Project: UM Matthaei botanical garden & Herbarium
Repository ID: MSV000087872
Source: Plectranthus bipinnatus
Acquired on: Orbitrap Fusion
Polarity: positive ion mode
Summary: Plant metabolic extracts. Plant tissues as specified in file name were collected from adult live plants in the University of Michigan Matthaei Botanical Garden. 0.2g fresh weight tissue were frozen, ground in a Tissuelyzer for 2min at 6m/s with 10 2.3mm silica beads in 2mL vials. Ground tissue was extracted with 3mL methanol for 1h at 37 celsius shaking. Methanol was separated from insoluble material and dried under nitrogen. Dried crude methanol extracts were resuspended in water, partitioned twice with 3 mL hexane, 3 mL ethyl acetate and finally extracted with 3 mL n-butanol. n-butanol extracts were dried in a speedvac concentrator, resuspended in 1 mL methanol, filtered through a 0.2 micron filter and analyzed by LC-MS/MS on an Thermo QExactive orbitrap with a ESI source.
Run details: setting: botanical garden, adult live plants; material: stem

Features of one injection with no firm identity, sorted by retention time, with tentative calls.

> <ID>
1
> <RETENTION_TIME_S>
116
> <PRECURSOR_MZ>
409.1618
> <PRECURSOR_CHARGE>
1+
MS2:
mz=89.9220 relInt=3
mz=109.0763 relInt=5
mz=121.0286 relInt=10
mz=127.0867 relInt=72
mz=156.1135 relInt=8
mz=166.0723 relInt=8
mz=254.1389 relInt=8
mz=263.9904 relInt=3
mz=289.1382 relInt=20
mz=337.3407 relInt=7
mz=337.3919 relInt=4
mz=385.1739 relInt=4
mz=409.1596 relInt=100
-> Small ions: 166.0723 C6H8N5O+, 156.1135 C7H14N3O+, 127.0867 C6H11N2O+, 109.0763 C6H9N2+.

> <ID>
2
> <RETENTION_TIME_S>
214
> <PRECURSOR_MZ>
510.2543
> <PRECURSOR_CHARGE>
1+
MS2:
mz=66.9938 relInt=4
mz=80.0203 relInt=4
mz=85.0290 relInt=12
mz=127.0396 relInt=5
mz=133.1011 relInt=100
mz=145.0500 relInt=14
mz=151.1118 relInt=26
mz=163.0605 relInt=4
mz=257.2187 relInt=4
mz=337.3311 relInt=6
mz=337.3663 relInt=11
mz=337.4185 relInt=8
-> Likely formula C22H36O12 ([M+NH4]+, ion C22H40NO12+). (p = 0.77).
Peak assignments: 163.0605 C6H11O5+; 151.1118 C10H15O+; 145.0500 C6H9O4+; 133.1011 C10H13+; 127.0396 C6H7O3+; 85.0290 C4H5O2+

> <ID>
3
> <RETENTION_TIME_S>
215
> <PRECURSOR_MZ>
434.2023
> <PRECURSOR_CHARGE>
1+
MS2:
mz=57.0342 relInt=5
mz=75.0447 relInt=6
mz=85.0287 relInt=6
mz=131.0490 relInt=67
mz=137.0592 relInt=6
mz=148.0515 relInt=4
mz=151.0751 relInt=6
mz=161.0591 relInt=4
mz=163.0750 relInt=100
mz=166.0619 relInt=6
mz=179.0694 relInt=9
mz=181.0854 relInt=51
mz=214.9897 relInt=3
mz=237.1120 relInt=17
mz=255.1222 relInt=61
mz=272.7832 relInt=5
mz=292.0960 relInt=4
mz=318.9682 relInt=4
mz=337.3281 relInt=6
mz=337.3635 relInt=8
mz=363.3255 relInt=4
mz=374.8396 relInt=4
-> [M+NH4]+ of C19H28O10; a weak lead is COc1cc(C=CCO)ccc1OC(CO)COC1OC(CO)C(O)C(O)C1O or something close to it. (p = 0.52).
Peak assignments: 255.1222 C13H19O5+; 237.1120 C13H17O4+; 181.0854 C10H13O3+; 179.0694 C10H11O3+; 163.0750 C10H11O2+; 161.0591 C10H9O2+; 151.0751 C9H11O2+; 137.0592 C8H9O2+; 131.0490 C9H7O+; 85.0287 C4H5O2+; 75.0447 C3H7O2+; 57.0342 C3H5O+
Candidates for C19H28O10 [M+NH4]+, with the chance of each: COc1cc(C=CCO)ccc1OC(CO)COC1OC(CO)C(O)C(O)C1O (28%); COc1cc(C=CCOC(CO)COC2OC(CO)C(O)C(O)C2O)ccc1O (13%); something else (59%)

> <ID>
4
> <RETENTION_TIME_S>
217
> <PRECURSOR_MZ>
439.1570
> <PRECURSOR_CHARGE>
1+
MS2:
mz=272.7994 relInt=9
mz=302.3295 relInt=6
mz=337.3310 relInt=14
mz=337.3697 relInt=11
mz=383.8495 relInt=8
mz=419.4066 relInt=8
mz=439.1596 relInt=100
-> Composition C19H28NaO10+; not identified further. This ion alone may not settle the call.

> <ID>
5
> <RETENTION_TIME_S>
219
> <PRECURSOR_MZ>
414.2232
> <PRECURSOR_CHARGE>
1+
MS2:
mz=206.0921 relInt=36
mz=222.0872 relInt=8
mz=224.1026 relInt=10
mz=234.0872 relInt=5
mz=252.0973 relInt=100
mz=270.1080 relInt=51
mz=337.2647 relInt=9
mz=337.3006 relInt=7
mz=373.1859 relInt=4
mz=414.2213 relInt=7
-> Formula candidates: C19H32N3O7+, score 0.75. Top candidate: [M+H]+ of C19H31N3O7. Assuming C19H32N3O7+: fragments: 270.1080 C11H16N3O5+, 252.0973 C11H14N3O4+, 224.1026 C10H14N3O3+, 222.0872 C10H12N3O3+, 206.0921 C10H12N3O2+.

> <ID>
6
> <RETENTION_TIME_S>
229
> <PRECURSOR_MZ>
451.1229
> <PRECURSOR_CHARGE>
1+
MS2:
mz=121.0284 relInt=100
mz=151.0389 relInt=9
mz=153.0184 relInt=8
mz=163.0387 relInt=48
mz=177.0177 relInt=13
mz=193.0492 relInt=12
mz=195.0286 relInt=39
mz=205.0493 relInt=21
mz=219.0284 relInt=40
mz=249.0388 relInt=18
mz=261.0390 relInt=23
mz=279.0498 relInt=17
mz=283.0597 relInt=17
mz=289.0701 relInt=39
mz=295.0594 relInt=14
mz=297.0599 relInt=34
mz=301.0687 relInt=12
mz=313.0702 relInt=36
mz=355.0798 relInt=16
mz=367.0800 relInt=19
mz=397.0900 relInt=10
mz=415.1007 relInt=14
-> Tentatively 6C-glucosyl-2-hydroxynaringenin, O=C(CC(=O)c1c(O)cc(O)c(C2OC(CO)C(O)C(O)C2O)c1O)c1ccc(O)cc1 (C21H22O11, [M+H]+). (p = 0.55).
Peak assignments: 367.0800 C20H15O7+; 313.0702 C17H13O6+; 297.0599 C13H13O8+; 289.0701 C15H13O6+; 283.0597 C16H11O5+; 279.0498 C13H11O7+; 261.0390 C13H9O6+; 249.0388 C12H9O6+; 219.0284 C11H7O5+; 205.0493 C11H9O4+; 195.0286 C9H7O5+; 193.0492 C10H9O4+; 177.0177 C9H5O4+; 163.0387 C9H7O3+; 153.0184 C7H5O4+; 151.0389 C8H7O3+; 121.0284 C7H5O2+
Candidates for C21H22O11 [M+H]+, with the chance of each: 6C-glucosyl-2-hydroxynaringenin, O=C(CC(=O)c1c(O)cc(O)c(C2OC(CO)C(O)C(O)C2O)c1O)c1ccc(O)cc1 (55%); O=C1CC(O)(c2ccc(O)cc2)Oc2c1c(O)cc(O)c2C1OC(CO)C(O)C(O)C1O (5%); something else (40%)

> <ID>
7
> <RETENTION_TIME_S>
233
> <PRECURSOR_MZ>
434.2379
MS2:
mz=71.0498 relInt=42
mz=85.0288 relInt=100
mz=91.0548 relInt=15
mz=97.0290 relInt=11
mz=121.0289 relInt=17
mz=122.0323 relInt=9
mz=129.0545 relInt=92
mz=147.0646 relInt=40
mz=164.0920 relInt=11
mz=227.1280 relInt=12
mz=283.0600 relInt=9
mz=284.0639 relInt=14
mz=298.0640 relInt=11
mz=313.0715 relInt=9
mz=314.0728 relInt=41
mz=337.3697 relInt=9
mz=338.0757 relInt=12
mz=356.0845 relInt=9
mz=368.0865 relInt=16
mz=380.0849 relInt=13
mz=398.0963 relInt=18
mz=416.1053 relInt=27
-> Best ion formula, uncertain: C20H36NO9+. (p = 0.69).
Peak assignments: 227.1280 C12H19O4+; 164.0920 C6H14NO4+; 147.0646 C6H11O4+; 129.0545 C6H9O3+; 121.0289 C7H5O2+; 97.0290 C5H5O2+; 91.0548 C7H7+; 85.0288 C4H5O2+; 71.0498 C4H7O+

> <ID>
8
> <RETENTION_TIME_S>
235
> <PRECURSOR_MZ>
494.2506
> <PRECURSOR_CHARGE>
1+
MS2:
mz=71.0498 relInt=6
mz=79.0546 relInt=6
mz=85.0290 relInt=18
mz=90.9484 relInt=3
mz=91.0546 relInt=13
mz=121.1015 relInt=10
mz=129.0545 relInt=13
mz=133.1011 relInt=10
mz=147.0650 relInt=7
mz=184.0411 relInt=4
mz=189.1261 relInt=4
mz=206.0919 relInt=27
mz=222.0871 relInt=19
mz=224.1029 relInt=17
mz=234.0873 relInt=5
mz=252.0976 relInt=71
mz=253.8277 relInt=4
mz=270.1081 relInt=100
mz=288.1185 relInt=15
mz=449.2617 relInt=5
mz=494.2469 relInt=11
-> Small ions: 147.0650 C6H11O4+, 133.1011 C10H13+, 129.0545 C6H9O3+, 121.1015 C9H13+, 91.0546 C7H7+, 79.0546 C6H7+.
